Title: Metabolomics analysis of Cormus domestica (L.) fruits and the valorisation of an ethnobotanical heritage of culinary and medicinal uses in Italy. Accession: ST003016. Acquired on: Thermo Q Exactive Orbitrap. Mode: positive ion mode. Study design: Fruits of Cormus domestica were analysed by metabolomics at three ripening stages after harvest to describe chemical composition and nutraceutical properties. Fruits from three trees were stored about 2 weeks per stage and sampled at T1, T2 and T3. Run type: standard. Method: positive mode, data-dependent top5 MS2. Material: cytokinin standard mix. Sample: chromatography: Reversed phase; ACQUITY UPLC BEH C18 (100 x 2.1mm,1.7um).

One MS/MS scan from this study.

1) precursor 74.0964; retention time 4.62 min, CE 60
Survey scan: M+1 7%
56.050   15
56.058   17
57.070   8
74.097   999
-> The ion is C4H12N+.
